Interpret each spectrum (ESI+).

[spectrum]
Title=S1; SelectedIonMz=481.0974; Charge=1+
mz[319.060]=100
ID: Tentatively Quercetagitrin, O=c1c(O)c(-c2ccc(O)c(O)c2)oc2cc(OC3OC(CO)C(O)C(O)C3O)c(O)c(O)c12 or a related isomer (C21H20O13, [M+H]+). Likely class: Flavonoids. A better scan would help confirm this. Confidence 0.60. Eluted at 30.8 min. Collision energy 35.
Candidates for C21H20O13 [M+H]+, with the chance of each: Gossypin, O=c1c(O)c(-c2ccc(O)c(O)c2)oc2c(OC3OC(CO)C(O)C(O)C3O)c(O)cc(O)c12 (0.16); Quercetagitrin, O=c1c(O)c(-c2ccc(O)c(O)c2)oc2cc(OC3OC(CO)C(O)C(O)C3O)c(O)c(O)c12 (0.03); something else (0.81)
Fragment ions: m/z 319.060 C19H11O5+ (loss of C2H10O8)

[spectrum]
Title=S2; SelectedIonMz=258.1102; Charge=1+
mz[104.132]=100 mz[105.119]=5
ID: Ion formula probably C8H21NO6P+. A better scan would help confirm this. Some main peaks are unassigned, so the spectrum may be mixed. Eluted at 6.1 min. Collision energy 35.

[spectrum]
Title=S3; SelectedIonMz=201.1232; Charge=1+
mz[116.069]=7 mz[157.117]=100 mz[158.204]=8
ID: Ion formula probably C9H17N2O3+. A better scan would help confirm this. Some main peaks are unassigned, so the spectrum may be mixed. Eluted at 7.4 min. Collision energy 35.

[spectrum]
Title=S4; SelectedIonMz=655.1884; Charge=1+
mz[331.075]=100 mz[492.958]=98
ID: Tentatively Malvin, COc1cc(-c2[o+]c3cc(O)cc(OC4OC(CO)C(O)C(O)C4O)c3cc2OC2OC(CO)C(O)C(O)C2O)cc(OC)c1O or a related isomer (C29H35O17, [M]+). Confidence 0.62. Eluted at 33.0 min. Collision energy 35.
Candidates, with the chance of each: Malvin, COc1cc(-c2[o+]c3cc(O)cc(OC4OC(CO)C(O)C(O)C4O)c3cc2OC2OC(CO)C(O)C(O)C2O)cc(OC)c1O as [M]+ (0.36); COc1cc2occ(-c3ccc(OC4OC(COC5OC(CO)C(O)C(O)C5O)C(O)C(O)C4O)c(O)c3)c(=O)c2c(OC)c1O as [M+H]+ (0.03); something else (0.61)

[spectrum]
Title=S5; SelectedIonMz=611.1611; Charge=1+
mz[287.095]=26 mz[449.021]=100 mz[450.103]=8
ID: Ion formula probably C27H31O16+. Confidence 0.82. Eluted at 28.7 min. Collision energy 35.
Fragment ions: m/z 449.021 C15H13O16+ (loss of C12H18); m/z 287.095 C9H19O10+

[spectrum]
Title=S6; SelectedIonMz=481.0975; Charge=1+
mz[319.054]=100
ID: Ion formula probably C21H21O13+. A better scan would help confirm this. Eluted at 30.5 min. Collision energy 35.

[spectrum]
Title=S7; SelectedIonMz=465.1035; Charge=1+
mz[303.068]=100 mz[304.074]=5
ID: The ion is C21H21O12+. A better scan would help confirm this. Confidence 0.91. Eluted at 37.1 min. Collision energy 35.
Candidates for C21H21O12 [M]+, with the chance of each: Delphinidin 3-galactoside, OCC1OC(Oc2cc3c(O)cc(O)cc3[o+]c2-c2cc(O)c(O)c(O)c2)C(O)C(O)C1O (0.21); something else (0.79)
Fragment ions: m/z 303.068 C12H15O9+ (loss of C9H6O3)

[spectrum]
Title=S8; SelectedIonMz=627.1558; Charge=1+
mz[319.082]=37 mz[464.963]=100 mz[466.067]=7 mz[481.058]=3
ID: Ion formula probably C27H31O17+. Some main peaks are unassigned, so the spectrum may be mixed. Eluted at 29.8 min. Collision energy 35.

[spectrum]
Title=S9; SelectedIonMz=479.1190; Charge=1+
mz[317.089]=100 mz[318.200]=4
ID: The ion is C22H23O12+. A better scan would help confirm this. Confidence 0.93. Eluted at 38.3 min. Collision energy 35.
Fragment ions: m/z 317.089 C13H17O9+ (loss of C9H6O3)

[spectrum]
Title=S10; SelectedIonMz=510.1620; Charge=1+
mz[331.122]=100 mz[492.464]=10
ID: The ion is C23H28NO12+. A better scan would help confirm this. Eluted at 43.3 min. Collision energy 35.

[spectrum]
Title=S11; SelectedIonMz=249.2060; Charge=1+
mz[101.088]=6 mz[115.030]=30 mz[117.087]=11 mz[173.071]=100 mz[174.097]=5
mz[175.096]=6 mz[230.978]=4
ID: Likely inorganic or metal-containing ion. A better scan would help confirm this. Confidence 0.78. Eluted at 44.9 min. Collision energy 35.

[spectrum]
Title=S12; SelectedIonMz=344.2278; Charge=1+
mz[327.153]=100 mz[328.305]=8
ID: The ion is C14H34NO8+. A better scan would help confirm this. Some main peaks are unassigned, so the spectrum may be mixed. Eluted at 25.7 min. Collision energy 35.

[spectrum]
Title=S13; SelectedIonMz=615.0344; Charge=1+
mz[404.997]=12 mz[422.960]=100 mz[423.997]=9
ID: Likely inorganic or metal-containing ion. A better scan would help confirm this. Confidence 0.78. Eluted at 10.7 min. Collision energy 35.

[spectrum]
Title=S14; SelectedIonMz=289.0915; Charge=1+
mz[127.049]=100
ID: Ion formula probably C12H17O8+. A better scan would help confirm this. Some main peaks are unassigned, so the spectrum may be mixed. Eluted at 17.8 min. Collision energy 35.

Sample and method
Listed for the study as a whole: Lotus japonicus, blank sample
Instrument: LTQ-FT (Thermo Fisher Scientific)
Sample metadata: organism: Lotus japonicus; tissue: flower; ecotype: MG-20
Project: Lotus japonicus flower metabolite analysis
